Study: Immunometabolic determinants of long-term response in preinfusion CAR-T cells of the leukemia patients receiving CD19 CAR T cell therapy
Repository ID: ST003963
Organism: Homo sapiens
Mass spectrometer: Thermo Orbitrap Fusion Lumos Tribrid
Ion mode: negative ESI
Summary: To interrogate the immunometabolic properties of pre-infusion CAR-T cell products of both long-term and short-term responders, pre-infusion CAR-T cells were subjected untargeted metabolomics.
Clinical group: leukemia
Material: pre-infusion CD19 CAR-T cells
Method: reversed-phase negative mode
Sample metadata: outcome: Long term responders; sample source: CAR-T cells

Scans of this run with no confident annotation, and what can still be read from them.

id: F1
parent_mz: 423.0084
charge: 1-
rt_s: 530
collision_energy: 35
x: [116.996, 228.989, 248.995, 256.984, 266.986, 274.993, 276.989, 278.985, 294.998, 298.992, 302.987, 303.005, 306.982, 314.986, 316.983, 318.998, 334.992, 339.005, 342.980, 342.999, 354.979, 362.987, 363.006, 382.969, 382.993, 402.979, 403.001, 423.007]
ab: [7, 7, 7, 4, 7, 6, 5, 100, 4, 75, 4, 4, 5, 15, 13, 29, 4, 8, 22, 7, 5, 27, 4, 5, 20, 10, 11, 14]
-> Neutral losses: HF to 403.001, C2H4O2 to 362.987.

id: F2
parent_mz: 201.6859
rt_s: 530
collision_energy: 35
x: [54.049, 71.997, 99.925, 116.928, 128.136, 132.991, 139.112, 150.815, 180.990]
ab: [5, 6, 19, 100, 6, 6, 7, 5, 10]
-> Likely inorganic or metal-containing ion. Confidence 0.80. The spectrum may be mixed.

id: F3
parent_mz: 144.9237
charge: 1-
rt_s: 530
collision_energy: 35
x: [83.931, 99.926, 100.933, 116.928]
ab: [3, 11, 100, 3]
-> Likely inorganic or metal-containing ion. Confidence 0.80.

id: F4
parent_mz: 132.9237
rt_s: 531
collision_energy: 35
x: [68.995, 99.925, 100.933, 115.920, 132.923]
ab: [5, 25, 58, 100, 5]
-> Likely inorganic or metal-containing ion. Confidence 0.80.

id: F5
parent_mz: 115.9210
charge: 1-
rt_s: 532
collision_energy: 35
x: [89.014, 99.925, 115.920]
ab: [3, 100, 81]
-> Likely inorganic or metal-containing ion. Confidence 0.80.

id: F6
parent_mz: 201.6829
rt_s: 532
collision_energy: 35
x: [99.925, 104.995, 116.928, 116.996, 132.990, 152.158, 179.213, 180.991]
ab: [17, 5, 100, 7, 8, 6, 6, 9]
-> Likely inorganic or metal-containing ion. Confidence 0.80. The spectrum may be mixed.

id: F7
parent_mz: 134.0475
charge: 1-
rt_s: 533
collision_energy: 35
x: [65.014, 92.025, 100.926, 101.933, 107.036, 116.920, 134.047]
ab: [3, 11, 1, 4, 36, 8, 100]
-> [M-H]- of C5H5N5; best candidate, uncertain: Adenine, Nc1nc[nH]c2ncnc1-2. Confidence 0.54.
Candidates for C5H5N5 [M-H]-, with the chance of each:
- Adenine, Nc1nc[nH]c2ncnc1-2 (0.54)
- none of these (0.46)
Fragment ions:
- 65.014 = C3HN2-
- 92.025 = C4H2N3-
- 107.036 = C4H3N4-
- 134.047 = C5H4N5- precursor

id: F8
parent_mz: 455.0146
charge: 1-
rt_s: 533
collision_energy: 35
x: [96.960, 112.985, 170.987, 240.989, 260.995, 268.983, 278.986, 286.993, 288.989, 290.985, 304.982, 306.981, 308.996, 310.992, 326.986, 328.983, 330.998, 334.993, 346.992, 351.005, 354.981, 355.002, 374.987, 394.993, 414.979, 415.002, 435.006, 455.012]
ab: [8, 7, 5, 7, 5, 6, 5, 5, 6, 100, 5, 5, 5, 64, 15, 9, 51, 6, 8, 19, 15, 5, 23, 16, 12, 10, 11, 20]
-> Neutral losses: HF to 435.006, C2H4O2 to 394.993.

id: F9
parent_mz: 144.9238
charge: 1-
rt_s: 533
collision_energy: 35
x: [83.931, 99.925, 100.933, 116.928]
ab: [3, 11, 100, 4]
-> Likely inorganic or metal-containing ion. Confidence 0.80.

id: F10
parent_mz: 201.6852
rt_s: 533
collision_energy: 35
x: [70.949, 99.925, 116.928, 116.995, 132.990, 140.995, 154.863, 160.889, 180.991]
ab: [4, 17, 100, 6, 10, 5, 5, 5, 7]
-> Likely inorganic or metal-containing ion. Confidence 0.80. The spectrum may be mixed.

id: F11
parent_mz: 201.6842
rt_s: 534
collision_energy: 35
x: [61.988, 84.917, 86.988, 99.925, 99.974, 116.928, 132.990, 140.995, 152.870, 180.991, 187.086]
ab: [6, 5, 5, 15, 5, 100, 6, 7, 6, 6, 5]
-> Likely inorganic or metal-containing ion. Confidence 0.80. The spectrum may be mixed.

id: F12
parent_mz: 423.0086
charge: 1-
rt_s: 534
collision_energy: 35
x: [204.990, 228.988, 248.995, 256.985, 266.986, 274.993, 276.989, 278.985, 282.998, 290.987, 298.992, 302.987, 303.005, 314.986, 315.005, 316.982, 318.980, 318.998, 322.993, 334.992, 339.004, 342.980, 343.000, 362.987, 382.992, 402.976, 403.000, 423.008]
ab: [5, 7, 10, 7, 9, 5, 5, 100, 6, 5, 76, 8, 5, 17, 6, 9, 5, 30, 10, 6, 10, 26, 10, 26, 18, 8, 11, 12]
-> Neutral losses: HF to 403.000, C2H4O2 to 362.987.

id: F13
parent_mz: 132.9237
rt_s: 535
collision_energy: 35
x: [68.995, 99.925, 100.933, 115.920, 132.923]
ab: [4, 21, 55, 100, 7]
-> Likely inorganic or metal-containing ion. Confidence 0.80.

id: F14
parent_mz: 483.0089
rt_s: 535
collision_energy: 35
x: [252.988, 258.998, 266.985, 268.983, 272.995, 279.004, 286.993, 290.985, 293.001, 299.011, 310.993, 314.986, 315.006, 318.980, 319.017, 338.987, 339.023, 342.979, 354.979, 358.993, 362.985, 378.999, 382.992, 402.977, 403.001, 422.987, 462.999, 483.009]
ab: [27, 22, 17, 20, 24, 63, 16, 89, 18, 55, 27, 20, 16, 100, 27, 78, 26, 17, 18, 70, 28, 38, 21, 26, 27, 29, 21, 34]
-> Unknown. The spectrum may be mixed.

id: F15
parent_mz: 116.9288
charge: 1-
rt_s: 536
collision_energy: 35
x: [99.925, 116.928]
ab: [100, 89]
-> Likely inorganic or metal-containing ion. A better scan would help confirm this. Confidence 0.78.

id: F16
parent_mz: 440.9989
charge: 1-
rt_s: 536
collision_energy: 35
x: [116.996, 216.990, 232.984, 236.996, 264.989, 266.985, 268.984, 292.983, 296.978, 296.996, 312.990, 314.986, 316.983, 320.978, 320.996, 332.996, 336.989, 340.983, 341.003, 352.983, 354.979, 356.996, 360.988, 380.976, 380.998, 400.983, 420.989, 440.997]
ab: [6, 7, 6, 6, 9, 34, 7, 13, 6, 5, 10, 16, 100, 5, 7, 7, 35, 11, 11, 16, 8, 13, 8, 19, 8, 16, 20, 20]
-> Neutral losses: HF to 420.989, C2H4O2 to 380.976.

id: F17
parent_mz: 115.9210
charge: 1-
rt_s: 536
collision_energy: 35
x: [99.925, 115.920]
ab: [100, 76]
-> Likely inorganic or metal-containing ion. Confidence 0.80.

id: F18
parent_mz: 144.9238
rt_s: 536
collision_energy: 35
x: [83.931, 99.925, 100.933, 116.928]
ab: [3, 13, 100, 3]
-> Likely inorganic or metal-containing ion. Confidence 0.80.

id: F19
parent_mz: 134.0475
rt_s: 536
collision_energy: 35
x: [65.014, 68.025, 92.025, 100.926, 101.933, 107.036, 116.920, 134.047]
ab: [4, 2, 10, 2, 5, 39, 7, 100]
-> [M-H]- of C5H5N5; best candidate, uncertain: Adenine, Nc1nc[nH]c2ncnc1-2. Confidence 0.54.
Candidates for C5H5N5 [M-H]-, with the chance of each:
- Adenine, Nc1nc[nH]c2ncnc1-2 (0.54)
- none of these (0.46)
Fragment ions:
- 65.014 = C3HN2-
- 92.025 = C4H2N3-
- 107.036 = C4H3N4-
- 134.047 = C5H4N5- precursor
